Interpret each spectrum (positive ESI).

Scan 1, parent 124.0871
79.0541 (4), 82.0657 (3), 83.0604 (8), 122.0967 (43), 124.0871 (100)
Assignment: C6H10N3+; most likely C6H9N3 as [M+H]+. No structure assigned. tR 1297 s.

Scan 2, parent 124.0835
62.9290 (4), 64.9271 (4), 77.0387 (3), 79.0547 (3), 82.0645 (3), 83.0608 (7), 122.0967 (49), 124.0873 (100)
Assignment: Unassigned. tR 1338 s.

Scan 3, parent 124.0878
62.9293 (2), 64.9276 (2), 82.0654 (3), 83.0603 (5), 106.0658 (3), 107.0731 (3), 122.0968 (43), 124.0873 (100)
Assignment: Tentative composition C6H10N3+. tR 1302 s.

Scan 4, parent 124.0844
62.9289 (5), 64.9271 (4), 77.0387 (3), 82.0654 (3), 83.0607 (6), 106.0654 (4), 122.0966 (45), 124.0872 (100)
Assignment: Unknown. tR 1330 s.

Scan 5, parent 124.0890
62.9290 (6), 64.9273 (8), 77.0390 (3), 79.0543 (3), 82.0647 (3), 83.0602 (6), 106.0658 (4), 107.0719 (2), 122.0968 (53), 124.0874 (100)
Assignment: Small ions: 79.0543 C6H7+. tR 1367 s.

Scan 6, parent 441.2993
315.1574 (14, C17H24NaO4+), 439.3555 (9), 441.2983 (100, C26H42NaO4+ precursor)
Assignment: [M+Na]+ of C26H42O4; a weak lead is Diisononyl phthalate, CC(C)CCCCCCOC(=O)c1ccccc1C(=O)OCCCCCCC(C)C or something close to it. Likely class: Benzene and substituted derivatives. A better scan would help confirm this. Estimated probability 0.67. tR 1299 s.
Structure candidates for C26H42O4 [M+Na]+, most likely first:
  Diisononyl phthalate, CC(C)CCCCCCOC(=O)c1ccccc1C(=O)OCCCCCCC(C)C: 0.42
  Bis(3,5,5-trimethylhexyl) phthalate, CC(CCOC(=O)c1ccccc1C(=O)OCCC(C)CC(C)(C)C)CC(C)(C)C: 0.10
  bis(2,4-dimethylheptyl) benzene-1,2-dicarboxylate, CCCC(C)CC(C)COC(=O)c1ccccc1C(=O)OCC(C)CC(C)CCC: 0.06
  Dinonyl phthalate, CCCCCCCCCOC(=O)c1ccccc1C(=O)OCCCCCCCCC: 0.04
  Di(2,6-dimethyl-4-heptyl) phthalate, CC(C)CC(CC(C)C)OC(=O)c1ccccc1C(=O)OC(CC(C)C)CC(C)C: 0.03
  something else: 0.35

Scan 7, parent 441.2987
315.1573 (12, C17H24NaO4+), 439.3769 (8), 441.2982 (100, C26H42NaO4+ precursor)
Assignment: C26H42NaO4+; most likely C26H42O4 as [M+Na]+. No structure assigned. A better scan would help confirm this. Estimated probability 0.79. tR 1288 s.
Structure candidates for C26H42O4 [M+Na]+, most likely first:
  Diisononyl phthalate, CC(C)CCCCCCOC(=O)c1ccccc1C(=O)OCCCCCCC(C)C: 0.30
  bis(2,5-dimethylheptyl) benzene-1,2-dicarboxylate, CCC(C)CCC(C)COC(=O)c1ccccc1C(=O)OCC(C)CCC(C)CC: 0.05
  bis(2-ethylheptyl) benzene-1,2-dicarboxylate, CCCCCC(CC)COC(=O)c1ccccc1C(=O)OCC(CC)CCCCC: 0.04
  bis(2-methyloctyl) benzene-1,2-dicarboxylate, CCCCCCC(C)COC(=O)c1ccccc1C(=O)OCC(C)CCCCCC: 0.04
  Dinonyl phthalate, CCCCCCCCCOC(=O)c1ccccc1C(=O)OCCCCCCCCC: 0.03
  something else: 0.54

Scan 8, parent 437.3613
181.1204 (100, C9H18NaO2+), 182.1238 (12), 435.3817 (5), 437.3609 (78, C25H50NaO4+ precursor)
Assignment: C25H50NaO4+; most likely C25H50O4 as [M+Na]+. No structure assigned. Estimated probability 0.76. tR 1310 s.

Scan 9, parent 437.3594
181.1205 (28, C9H18NaO2+), 182.1247 (3), 435.3824 (4), 437.3608 (100, C25H50NaO4+ precursor)
Assignment: C25H50NaO4+; most likely C25H50O4 as [M+Na]+. No structure assigned. Estimated probability 0.76. tR 1313 s.

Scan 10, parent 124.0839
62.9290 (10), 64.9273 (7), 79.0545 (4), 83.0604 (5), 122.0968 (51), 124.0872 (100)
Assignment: No annotation. tR 1359 s.

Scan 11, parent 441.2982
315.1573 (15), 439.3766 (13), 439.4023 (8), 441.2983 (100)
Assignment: Ion formula C26H42NaO4+; adduct and structure open. A better scan would help confirm this. tR 1291 s.

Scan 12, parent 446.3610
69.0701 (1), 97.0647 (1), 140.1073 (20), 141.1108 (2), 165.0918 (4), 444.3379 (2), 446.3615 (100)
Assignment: Small ions: 69.0701 C5H9+. Ranked ion formulas (unconfirmed): C28H48NO3+ (score 0.25, explains 77%). tR 1345 s.

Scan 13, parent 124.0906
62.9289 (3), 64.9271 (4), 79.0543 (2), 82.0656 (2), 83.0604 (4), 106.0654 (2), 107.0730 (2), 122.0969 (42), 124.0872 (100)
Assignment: Not annotated. tR 1332 s.

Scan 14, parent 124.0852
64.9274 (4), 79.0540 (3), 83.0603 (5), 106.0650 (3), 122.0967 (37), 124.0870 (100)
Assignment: Small ions: 83.0603 C4H7N2+, 79.0540 C6H7+. tR 1294 s.

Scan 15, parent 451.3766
195.1361 (100, C10H20NaO2+), 196.1394 (10), 451.3764 (63, C26H52NaO4+ precursor)
Assignment: Tentative composition C26H52NaO4+. Estimated probability 0.53. tR 1322 s.

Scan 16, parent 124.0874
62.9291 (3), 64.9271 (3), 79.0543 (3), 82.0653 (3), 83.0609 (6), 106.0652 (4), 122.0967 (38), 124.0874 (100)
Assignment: Tentative composition C6H10N3+. tR 1299 s.

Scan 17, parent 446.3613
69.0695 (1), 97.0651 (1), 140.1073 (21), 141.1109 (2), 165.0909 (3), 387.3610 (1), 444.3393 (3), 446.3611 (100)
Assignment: Small ions: 69.0695 C5H9+. Ranked ion formulas (unconfirmed): C28H48NO3+ (score 0.40, explains 77%). tR 1344 s.

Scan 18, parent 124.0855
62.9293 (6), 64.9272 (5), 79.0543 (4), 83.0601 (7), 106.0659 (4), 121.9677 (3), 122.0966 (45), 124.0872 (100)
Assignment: Small ions: 83.0601 C4H7N2+, 79.0543 C6H7+. tR 1339 s.

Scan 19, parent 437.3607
181.1203 (95, C9H18NaO2+), 182.1234 (10), 435.3814 (5), 437.3607 (100, C25H50NaO4+ precursor)
Assignment: C25H50NaO4+; most likely C25H50O4 as [M+Na]+. No structure assigned. Estimated probability 0.76. tR 1311 s.

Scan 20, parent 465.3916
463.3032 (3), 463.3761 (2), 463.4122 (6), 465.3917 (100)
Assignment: Tentative composition C27H54NaO4+. A better scan would help confirm this. tR 1359 s.

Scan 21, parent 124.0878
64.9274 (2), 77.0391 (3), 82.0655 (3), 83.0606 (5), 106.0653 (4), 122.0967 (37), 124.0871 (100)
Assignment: Tentative composition C6H10N3+. tR 1301 s.

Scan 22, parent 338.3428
69.0701 (52, C5H9+), 71.0857 (36, C5H11+), 81.0700 (38, C6H9+), 83.0856 (76, C6H11+), 95.0859 (56, C7H11+), 97.0653 (26, C6H9O+), 97.1015 (92, C7H13+), 100.0760 (30, C5H10NO+), 109.1015 (32, C8H13+), 111.0808 (24, C7H11O+), 111.1169 (47, C8H15+), 114.0918 (44, C6H12NO+), 121.1016 (43, C9H13+), 123.1176 (25, C9H15+), 125.0964 (25, C8H13O+), 125.1328 (26, C9H17+), 128.1075 (30, C7H14NO+), 135.1172 (49, C10H15+), 149.1329 (42, C11H17+), 303.3054 (60, C22H39+ (H2O + NH3 lost)), 321.3156 (51, C22H41O+ (NH3 lost)), 338.3423 (100, C22H44NO+ precursor)
Assignment: C22H44NO+; most likely C22H43NO as [M+H]+. No structure assigned. Estimated probability 0.97. tR 1309 s.

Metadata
Sample origin: Pseudo-nitzschia multistriata
Mass spectrometer: Bruker Daltonics maXis series
Material: cell pellet endo-metabolites
Medium: artificial sea water
Data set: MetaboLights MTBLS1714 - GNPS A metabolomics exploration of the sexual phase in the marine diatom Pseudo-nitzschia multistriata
Keywords: GNPS Metabolomics MetaboLights
